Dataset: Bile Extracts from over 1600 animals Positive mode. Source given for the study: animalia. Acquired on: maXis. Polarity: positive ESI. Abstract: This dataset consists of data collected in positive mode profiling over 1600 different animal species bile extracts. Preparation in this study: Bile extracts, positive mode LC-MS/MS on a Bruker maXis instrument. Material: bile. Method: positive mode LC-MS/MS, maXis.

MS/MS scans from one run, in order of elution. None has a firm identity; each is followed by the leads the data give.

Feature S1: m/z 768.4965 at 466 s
146.977 / 9 | 164.011 / 22 | 167.982 / 15 C4H4NNaO3P+ | 184.075 / 100 C12H10NO+ | 185.084 / 10 | 185.991 / 16 C4H6NNaO4P+ | 226.945 / 12 | 625.514 / 14 | 729.498 / 8 | 768.493 / 59 C43H72NNaO7P+ precursor
Interpretation: Ion formula probably C43H72NNaO7P+. This ion alone may not settle the call. Estimated probability 0.70.

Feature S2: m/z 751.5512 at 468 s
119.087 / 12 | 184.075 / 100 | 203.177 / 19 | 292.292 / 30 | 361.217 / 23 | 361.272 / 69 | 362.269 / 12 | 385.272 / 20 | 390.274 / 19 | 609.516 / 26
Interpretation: Ion formula probably C43H77NO7P+. What was isolated is the M+1 isotope of that ion. Estimated probability 0.87.

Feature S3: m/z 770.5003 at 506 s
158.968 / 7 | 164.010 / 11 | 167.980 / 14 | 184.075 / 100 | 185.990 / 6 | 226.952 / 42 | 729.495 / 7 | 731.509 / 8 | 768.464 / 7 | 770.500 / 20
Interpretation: Ion formula probably C43H74NNaO7P+. This ion alone may not settle the call. Estimated probability 0.74.

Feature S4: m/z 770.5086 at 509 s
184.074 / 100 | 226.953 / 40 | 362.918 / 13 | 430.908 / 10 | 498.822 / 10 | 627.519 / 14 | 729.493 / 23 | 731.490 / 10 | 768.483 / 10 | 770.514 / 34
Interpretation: Ion formula probably C43H74NNaO7P+. This ion alone may not settle the call.

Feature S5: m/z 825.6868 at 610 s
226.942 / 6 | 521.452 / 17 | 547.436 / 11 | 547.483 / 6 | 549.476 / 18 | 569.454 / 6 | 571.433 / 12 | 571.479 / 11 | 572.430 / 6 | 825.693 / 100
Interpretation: Ion formula probably C53H93O6+. This scan alone may not settle the call.

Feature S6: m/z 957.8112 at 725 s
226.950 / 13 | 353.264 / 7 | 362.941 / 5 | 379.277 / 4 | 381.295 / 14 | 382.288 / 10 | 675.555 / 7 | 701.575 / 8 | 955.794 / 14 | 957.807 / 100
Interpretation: Ion formula probably C60H109O8+.
